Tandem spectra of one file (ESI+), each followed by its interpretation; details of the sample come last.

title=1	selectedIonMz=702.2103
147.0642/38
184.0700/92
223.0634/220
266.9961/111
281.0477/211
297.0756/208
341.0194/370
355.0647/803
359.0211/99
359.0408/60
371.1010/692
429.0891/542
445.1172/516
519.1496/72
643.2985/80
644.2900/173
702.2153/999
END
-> Reads as siloxane background ion. Confidence 0.95. tR 4.7 min.

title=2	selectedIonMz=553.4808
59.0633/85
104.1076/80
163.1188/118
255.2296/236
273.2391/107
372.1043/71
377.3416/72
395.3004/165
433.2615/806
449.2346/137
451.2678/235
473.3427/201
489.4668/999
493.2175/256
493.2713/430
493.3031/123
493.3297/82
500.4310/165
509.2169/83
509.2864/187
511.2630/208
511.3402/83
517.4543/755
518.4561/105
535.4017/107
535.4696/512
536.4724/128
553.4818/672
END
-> Ion formula probably C34H65O5+. tR 4.2 min.

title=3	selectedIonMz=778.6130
129.0545/82 C6H9O3+
147.0664/74
149.0227/95 C8H5O3+
184.0760/95 C12H10NO+
223.0621/42
241.1796/65 C14H25O3+
259.1925/191 C17H25NO+•
279.1570/84
281.0396/56
355.0710/79
356.0703/79
371.1109/59
371.3150/999 C22H43O4+
373.0935/145
388.3353/395 C26H44O2+•
391.2841/364 C24H39O4+
391.2980/124 C28H39O+
400.3705/50
593.5206/265
658.2943/64
669.4890/87
674.4160/174
718.3325/90
718.3798/67
718.4081/45
718.4800/45
743.4491/114
760.5723/131
END
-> Ion formula probably C46H84NO8+. Another ion of the same compound would help confirm this. Confidence 0.70. tR 4.3 min.

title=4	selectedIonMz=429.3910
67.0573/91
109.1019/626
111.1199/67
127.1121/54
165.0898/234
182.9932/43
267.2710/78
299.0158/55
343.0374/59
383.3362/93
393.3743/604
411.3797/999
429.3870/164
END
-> Ion formula probably C26H53O4+. Another ion of the same compound would help confirm this. tR 4.7 min.

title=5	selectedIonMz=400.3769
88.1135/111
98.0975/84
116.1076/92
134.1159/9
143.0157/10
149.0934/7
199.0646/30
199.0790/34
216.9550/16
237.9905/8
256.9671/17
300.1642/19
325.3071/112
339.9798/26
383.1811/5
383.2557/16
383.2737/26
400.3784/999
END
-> Ion formula probably C24H50NO3+. A better scan would help confirm this. tR 4.4 min.

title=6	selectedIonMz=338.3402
55.0584/17
57.0722/22
69.0722/32
81.0716/26
83.0878/38
95.0872/25
97.0659/22
97.1013/24 C7H13+
109.1012/26 C8H13+
111.0806/16 C7H11O+
111.1176/16 C8H15+
114.0909/21 C6H12NO+
121.1017/17 C9H13+
125.0951/23 C8H13O+
135.1168/44 C10H15+
139.1110/19 C9H15O+
142.1268/18
149.1322/26 C11H17+
153.1260/26
163.1491/51
177.1636/17 C13H21+
226.2155/17 C14H28NO+
240.2285/17
247.2410/19
268.2626/20 C17H34NO+ (loss of C5H10)
303.3039/116 C22H39+ (loss of H2O + NH3)
321.3164/164 C22H41O+ (loss of NH3)
338.3428/999 precursor
END
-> Tentatively the lipid FA 22:1 amide (C22H43NO, [M+H]+). Confidence 0.50. tR 4.6 min.

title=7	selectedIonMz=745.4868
163.1114/46 C11H15O+
219.1741/999 C15H23O+
728.4615/151 C44H62N3O6+ (loss of NH3)
745.4874/786 precursor
END
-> [M+NH4]+ of C44H61N3O6; best candidate, uncertain: CC(C)(C)c1cc(Cn2c(=O)n(Cc3cc(C(C)(C)C)c(O)c(C(C)(C)C)c3)c(=O)n(Cc3cc(C(C)(C)C)c(O)c(C(C)(C)C)c3)c2=O)ccc1O. Class: Benzene and substituted derivatives. Confidence 0.67. tR 4.3 min.
Ranked candidates for C44H61N3O6 [M+NH4]+: CC(C)(C)c1cc(Cn2c(=O)n(Cc3cc(C(C)(C)C)c(O)c(C(C)(C)C)c3)c(=O)n(Cc3cc(C(C)(C)C)c(O)c(C(C)(C)C)c3)c2=O)ccc1O (0.67); something else (0.33)

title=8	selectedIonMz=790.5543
184.0727/282 C5H15NO4P+
400.3762/72 C24H50NO3+
671.4344/20
702.4672/22 C37H69NO9P+ (loss of C5H12O)
754.5306/36
756.5460/258
772.5444/308 C42H79NO9P+ (loss of H2O)
773.5604/15
790.5583/999 precursor
END
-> Ion formula probably C42H81NO10P+. Confidence 0.69. tR 4.4 min.

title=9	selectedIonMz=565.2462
223.0510/218 C11H12O3P+
271.2051/51 C19H27O+
279.1138/122 C15H20O3P+
335.1791/67 C26H23+
397.0580/46 C17H19O7P2+
453.1205/245 C21H27O7P2+
509.1822/767 C25H35O7P2+ (loss of C4H8)
565.2460/999 precursor
END
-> Ion formula probably C29H43O7P2+. Confidence 0.58. tR 4.8 min.

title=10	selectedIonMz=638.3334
223.0514/49 C11H12O3P+
279.1144/54 C15H20O3P+
335.1768/63 C19H28O3P+
453.1214/90 C21H27O7P2+
509.1840/323 C25H35O7P2+
565.2463/231 C29H43O7P2+ (loss of C4H11N)
621.3079/999 C33H51O7P2+ (loss of NH3)
638.3345/142 precursor
END
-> Ion formula probably C33H54NO7P2+. Confidence 0.59. tR 4.9 min.
Ranked candidates for C33H50O7P2 [M+NH4]+: CC(C)(C)c1ccc(OP2OCC3(CO2)COP(=O)(Oc2ccc(C(C)(C)C)cc2C(C)(C)C)OC3)c(C(C)(C)C)c1 (0.39); something else (0.61)

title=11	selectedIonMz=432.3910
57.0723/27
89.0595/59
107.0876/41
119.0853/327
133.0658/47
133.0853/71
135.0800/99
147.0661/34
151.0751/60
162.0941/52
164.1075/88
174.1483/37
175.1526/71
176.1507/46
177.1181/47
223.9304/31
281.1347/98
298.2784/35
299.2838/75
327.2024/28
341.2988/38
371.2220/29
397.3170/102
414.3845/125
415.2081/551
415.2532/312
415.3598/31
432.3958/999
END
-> By mass alone: 164.1075 C10H14NO+, 119.0853 C9H11+, 89.0595 C4H9O2+. tR 4.4 min.

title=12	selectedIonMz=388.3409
71.0868/43
101.0591/136 C5H9O2+
111.0444/199 C6H7O2+
129.0546/676 C6H9O3+
147.0660/267 C6H11O4+
241.1783/222
259.1906/259 C14H27O4+
371.2271/139
371.3146/999 C22H43O4+ (loss of NH3)
END
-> Likely Di(2-ethylhexyl) adipate, CCCCC(CC)COC(=O)CCCCC(=O)OCC(CC)CCCC or a close isomer (C22H42O4, [M+NH4]+). Class: Fatty Acyls. Confidence 0.74. tR 4.3 min.
Ranked candidates for C22H42O4 [M+NH4]+: Di(2-ethylhexyl) adipate, CCCCC(CC)COC(=O)CCCCC(=O)OCC(CC)CCCC (0.45); Dioctyl adipate, CCCCCCCCOC(=O)CCCCC(=O)OCCCCCCCC (0.07); something else (0.48)

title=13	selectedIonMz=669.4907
279.0934/25
446.4377/23 C30H56NO+
486.4240/304
610.4190/390 C32H62NNaO6P+ (loss of C3H9N)
669.4916/999 precursor
END
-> Tentatively the lipid SM 30:1;O2 (C35H71N2O6P, [M+Na]+). Confidence 0.54. tR 4.3 min.

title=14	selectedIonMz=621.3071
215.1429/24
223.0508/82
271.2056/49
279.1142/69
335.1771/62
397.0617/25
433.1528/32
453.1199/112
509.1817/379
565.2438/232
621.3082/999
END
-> Likely formula C33H50O7P2 ([M+H]+, ion C33H51O7P2+). tR 4.9 min.

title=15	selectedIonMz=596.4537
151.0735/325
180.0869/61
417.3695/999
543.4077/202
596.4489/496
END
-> Ion formula probably C31H65NO7P+. The selected precursor is its M+2 isotope peak. tR 4.8 min.

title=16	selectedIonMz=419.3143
57.0716/76
71.0870/129
85.1023/133
127.1456/153
149.0223/999 C8H5O3+
153.0555/198
275.1653/247 C17H23O3+
293.1717/59
419.3153/730 precursor
END
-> The ion is C26H43O4+. Class: Benzene and substituted derivatives. A better scan would help confirm this. Confidence 0.98. tR 5.0 min.
Ranked candidates for C26H42O4 [M+H]+: Diisononyl phthalate, CC(C)CCCCCCOC(=O)c1ccccc1C(=O)OCCCCCCC(C)C (0.14); Octyl decyl phthalate, CCCCCCCCCCOC(=O)c1ccccc1C(=O)OCCCCCCCC (0.04); Dinonyl phthalate, CCCCCCCCCOC(=O)c1ccccc1C(=O)OCCCCCCCCC (0.03); something else (0.79)

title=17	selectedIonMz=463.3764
137.0579/52
165.9853/49
167.0716/53
177.0891/129
179.0009/36
179.0692/181 C10H11O3+
195.9960/40
341.0164/37
385.3430/67
399.3620/55 C28H47O+ (loss of CH2O2 + H2O)
403.2707/58
403.3571/326 C27H47O2+ (loss of C2H4O2)
417.3682/95
427.3528/202
428.2522/495
428.3472/37
445.3680/870 C29H49O3+ (loss of H2O)
463.3754/999 precursor
END
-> Ion formula probably C29H51O4+. The call may need more than this one scan. Confidence 0.54. tR 4.6 min.
Ranked candidates for C29H50O4 [M+H]+: CC1=C(C)C(=O)C2(CCC(C)(O)CCCC(C)CCCC(C)CCCC(C)C)OC2(C)C1=O (0.05); Alpha-Tocospiro A, CC(=O)C1(O)C(C)=C(C)C(=O)C12CCC(C)(CCCC(C)CCCC(C)CCCC(C)C)O2 (0.05); CC1=C(CCC(C)(O)CCCC(C)CCCC(C)CCCC(C)C)C(=O)C2(C)OC2(C)C1=O (0.05); something else (0.85)

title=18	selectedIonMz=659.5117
184.0705/599
578.0698/61
597.4158/363
598.4343/46
599.4289/999 C33H62NO6P+•
617.4372/79
623.4713/63
659.5126/750 precursor
END
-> Tentatively the lipid SM 31:2;O2 (C36H71N2O6P, [M+H]+). A better scan would help confirm this. Confidence 0.68. tR 4.1 min.

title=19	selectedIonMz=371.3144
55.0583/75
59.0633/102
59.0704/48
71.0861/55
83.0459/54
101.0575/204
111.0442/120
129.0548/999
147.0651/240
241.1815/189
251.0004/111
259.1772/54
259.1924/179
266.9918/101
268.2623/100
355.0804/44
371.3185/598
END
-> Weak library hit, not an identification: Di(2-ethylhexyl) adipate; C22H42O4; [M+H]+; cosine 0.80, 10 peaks. Ranked ion formulas (unconfirmed): C22H43O4+ (32% of fragment height). By mass alone: 129.0548 C6H9O3+, 111.0442 C6H7O2+, 71.0861 C5H11+. tR 4.3 min.

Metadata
Source: Homo sapiens
This injection: time: visit 3; material: plasma; clinical group: metabolic syndrome
Title: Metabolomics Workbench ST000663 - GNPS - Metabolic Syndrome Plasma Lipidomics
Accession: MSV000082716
